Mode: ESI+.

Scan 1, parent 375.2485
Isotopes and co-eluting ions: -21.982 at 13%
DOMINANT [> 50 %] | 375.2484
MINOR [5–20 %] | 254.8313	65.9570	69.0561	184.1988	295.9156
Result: Tentative composition C21H36NaO4+. Another ion of the same compound would help confirm this. Retention 29.2 min. Collision energy 20.

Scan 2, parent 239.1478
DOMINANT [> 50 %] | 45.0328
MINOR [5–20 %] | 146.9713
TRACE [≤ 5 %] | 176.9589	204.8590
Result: C10H23O6+; most likely C10H22O6 as [M+H]+. No structure assigned. This scan alone may not settle the call. (p = 0.92). Retention 29.1 min. Collision energy 20.
Ranked candidates for C10H22O6 [M+H]+: pentaethylene glycol, OCCOCCOCCOCCOCCO (0.46); not listed (0.54)

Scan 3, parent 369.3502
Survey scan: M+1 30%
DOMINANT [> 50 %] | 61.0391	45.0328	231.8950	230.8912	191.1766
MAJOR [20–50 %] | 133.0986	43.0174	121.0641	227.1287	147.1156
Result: Fragments with one fitting formula: 147.1156 C11H15+, 121.0641 C8H9O+, 45.0328 C2H5O+, 43.0174 C2H3O+. Retention 29.1 min. Collision energy 20.

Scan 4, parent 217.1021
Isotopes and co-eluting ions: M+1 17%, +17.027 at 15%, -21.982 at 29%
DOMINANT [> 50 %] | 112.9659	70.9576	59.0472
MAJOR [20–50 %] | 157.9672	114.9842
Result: Reads as inorganic or metal-containing ion. This scan alone may not settle the call. (p = 0.74). Retention 29.1 min. Collision energy 20.

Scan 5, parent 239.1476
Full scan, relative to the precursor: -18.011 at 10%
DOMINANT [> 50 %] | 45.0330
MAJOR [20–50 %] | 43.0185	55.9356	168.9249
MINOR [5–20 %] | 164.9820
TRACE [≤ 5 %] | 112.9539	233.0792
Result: C10H23O6+; most likely C10H22O6 as [M+H]+. No structure assigned. This scan alone may not settle the call. (p = 0.92). Retention 29.1 min. Collision energy 20.
Ranked candidates for C10H22O6 [M+H]+: pentaethylene glycol, OCCOCCOCCOCCOCCO (0.46); not listed (0.54)

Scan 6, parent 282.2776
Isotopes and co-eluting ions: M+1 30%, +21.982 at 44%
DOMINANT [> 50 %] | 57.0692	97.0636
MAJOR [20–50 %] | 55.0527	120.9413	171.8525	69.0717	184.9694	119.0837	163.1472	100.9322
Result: Main product ions: 97.0636 C6H9O+, 57.0692 C4H9+. Composition C18H36NO+; not identified further. Some main peaks are unassigned, so the spectrum may be mixed. Retention 29.2 min. Collision energy 20.

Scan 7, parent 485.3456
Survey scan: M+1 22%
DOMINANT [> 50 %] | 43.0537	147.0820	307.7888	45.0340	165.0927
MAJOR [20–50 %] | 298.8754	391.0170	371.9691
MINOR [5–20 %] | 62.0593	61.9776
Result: Fragments with one fitting formula: 62.0593 C2H8NO+, 43.0537 C3H7+. Retention 29.2 min. Collision energy 20.

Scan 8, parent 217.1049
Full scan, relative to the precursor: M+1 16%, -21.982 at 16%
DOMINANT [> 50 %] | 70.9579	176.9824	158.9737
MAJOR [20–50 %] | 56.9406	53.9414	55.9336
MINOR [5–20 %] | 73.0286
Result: Reads as inorganic or metal-containing ion. (p = 0.80). Retention 29.1 min. Collision energy 20.

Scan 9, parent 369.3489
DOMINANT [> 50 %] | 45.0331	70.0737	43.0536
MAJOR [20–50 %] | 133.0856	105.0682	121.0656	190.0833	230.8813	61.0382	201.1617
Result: Fragments with one fitting formula: 133.0856 C6H13O3+, 45.0331 C2H5O+, 43.0536 C3H7+. Retention 29.1 min. Collision energy 20.

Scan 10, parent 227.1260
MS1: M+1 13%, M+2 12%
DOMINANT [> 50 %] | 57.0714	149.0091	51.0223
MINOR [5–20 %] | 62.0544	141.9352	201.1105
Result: Tentative composition C12H19O4+. This scan alone may not settle the call. Some main peaks are unassigned, so the spectrum may be mixed. Retention 29.0 min. Collision energy 20.

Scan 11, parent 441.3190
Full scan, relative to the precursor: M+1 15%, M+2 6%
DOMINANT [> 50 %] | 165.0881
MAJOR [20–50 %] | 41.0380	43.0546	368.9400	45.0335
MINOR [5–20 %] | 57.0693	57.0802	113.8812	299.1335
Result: Fragments with one fitting formula: 57.0693 C4H9+, 45.0335 C2H5O+, 43.0546 C3H7+, 41.0380 C3H5+. Retention 29.2 min. Collision energy 20.

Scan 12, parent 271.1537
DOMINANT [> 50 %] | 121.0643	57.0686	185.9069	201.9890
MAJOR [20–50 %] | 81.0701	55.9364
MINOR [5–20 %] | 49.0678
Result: Fragments with one fitting formula: 121.0643 C8H9O+, 81.0701 C6H9+. Retention 29.1 min. Collision energy 20.

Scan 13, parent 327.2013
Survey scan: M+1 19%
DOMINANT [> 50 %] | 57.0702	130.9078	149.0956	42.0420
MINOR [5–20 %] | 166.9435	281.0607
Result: Tentative composition C14H31O8+. This scan alone may not settle the call. Some main peaks are unassigned, so the spectrum may be mixed. Retention 29.1 min. Collision energy 20.

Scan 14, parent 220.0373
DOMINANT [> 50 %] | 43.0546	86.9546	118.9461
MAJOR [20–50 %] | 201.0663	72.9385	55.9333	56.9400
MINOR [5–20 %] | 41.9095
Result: Reads as inorganic or metal-containing ion. (p = 0.65). Retention 29.1 min. Collision energy 20.

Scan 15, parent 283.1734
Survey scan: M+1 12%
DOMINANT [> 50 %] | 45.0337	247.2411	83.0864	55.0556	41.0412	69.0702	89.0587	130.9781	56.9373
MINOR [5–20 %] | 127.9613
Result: Tentative composition C12H27O7+. The call may need more than this one scan. Retention 29.1 min. Collision energy 20.

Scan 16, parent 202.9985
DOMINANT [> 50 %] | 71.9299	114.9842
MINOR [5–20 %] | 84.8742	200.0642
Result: Reads as inorganic or metal-containing ion. (p = 0.65). Retention 29.0 min. Collision energy 20.

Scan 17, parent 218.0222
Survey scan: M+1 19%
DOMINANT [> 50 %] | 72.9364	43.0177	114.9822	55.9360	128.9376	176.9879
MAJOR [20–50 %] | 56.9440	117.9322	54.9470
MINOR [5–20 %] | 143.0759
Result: Reads as inorganic or metal-containing ion. (p = 0.65). Retention 29.1 min. Collision energy 20.

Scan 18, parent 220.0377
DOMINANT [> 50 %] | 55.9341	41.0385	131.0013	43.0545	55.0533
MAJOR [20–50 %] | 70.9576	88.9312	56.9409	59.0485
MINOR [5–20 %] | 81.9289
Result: Reads as inorganic or metal-containing ion. This scan alone may not settle the call. (p = 0.78). Retention 29.1 min. Collision energy 20.

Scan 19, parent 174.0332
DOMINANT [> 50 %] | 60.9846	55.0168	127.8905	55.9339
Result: Reads as inorganic or metal-containing ion. (p = 0.65). Retention 29.1 min. Collision energy 20.

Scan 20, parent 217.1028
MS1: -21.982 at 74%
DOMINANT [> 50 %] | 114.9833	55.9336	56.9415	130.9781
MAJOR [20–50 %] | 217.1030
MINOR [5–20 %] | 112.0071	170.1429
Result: Reads as inorganic or metal-containing ion. (p = 0.80). Retention 29.2 min. Collision energy 20.

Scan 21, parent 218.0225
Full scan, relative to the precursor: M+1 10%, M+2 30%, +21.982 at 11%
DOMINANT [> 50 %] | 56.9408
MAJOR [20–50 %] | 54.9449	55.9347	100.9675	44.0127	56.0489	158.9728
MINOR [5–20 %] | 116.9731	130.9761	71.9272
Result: Reads as inorganic or metal-containing ion. (p = 0.65). Retention 29.2 min. Collision energy 20.

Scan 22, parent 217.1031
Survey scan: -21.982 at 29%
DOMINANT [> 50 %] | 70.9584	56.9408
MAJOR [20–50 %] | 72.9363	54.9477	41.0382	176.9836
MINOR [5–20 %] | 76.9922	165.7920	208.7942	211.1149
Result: Reads as inorganic or metal-containing ion. This scan alone may not settle the call. (p = 0.78). Retention 29.2 min. Collision energy 20.

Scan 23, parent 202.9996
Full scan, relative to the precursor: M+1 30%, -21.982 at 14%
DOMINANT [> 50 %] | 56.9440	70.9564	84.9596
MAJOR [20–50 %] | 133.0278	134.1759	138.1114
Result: Reads as inorganic or metal-containing ion. (p = 0.80). Retention 29.0 min. Collision energy 20.

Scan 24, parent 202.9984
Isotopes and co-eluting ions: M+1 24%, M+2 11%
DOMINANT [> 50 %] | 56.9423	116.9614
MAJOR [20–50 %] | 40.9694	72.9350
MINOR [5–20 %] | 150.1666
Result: Reads as inorganic or metal-containing ion. (p = 0.65). Retention 29.1 min. Collision energy 20.

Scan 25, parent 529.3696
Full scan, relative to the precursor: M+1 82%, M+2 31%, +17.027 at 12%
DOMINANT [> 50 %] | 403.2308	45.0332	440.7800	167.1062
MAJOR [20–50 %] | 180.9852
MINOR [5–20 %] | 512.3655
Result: Fragments with one fitting formula: 167.1062 C10H15O2+, 45.0332 C2H5O+. Retention 29.1 min. Collision energy 20.

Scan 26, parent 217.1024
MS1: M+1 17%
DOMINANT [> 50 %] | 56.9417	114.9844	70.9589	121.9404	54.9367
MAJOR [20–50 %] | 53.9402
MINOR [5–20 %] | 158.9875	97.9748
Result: Reads as inorganic or metal-containing ion. This scan alone may not settle the call. (p = 0.78). Retention 29.2 min. Collision energy 20.

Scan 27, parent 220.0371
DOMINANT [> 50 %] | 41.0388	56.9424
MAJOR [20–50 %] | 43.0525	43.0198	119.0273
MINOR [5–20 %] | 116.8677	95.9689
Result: Reads as inorganic or metal-containing ion. This scan alone may not settle the call. (p = 0.77). Retention 29.1 min. Collision energy 20.

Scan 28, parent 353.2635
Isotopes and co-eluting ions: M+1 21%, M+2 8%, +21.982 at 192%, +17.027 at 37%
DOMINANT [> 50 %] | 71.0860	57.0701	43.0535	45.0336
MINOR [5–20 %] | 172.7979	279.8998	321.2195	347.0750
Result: Fragments with one fitting formula: 57.0701 C4H9+, 45.0336 C2H5O+, 43.0535 C3H7+. Retention 29.0 min. Collision energy 20.

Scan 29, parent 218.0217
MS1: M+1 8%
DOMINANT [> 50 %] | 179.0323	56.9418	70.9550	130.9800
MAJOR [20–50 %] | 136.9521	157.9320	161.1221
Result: Reads as inorganic or metal-containing ion. (p = 0.65). Retention 29.2 min. Collision energy 20.

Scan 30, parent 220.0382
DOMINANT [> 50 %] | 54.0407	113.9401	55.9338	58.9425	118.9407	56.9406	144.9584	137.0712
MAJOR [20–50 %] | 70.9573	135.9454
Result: Reads as inorganic or metal-containing ion. (p = 0.65). Retention 29.1 min. Collision energy 20.

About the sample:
Sample origin: Homo sapiens
Mass spectrometer: Bruker TIMS tof MS
Preparation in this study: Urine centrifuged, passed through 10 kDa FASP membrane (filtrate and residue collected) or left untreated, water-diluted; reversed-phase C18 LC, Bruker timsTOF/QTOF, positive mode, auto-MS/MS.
Material: urine
Extract: FASP residue (concentrate)
Sample: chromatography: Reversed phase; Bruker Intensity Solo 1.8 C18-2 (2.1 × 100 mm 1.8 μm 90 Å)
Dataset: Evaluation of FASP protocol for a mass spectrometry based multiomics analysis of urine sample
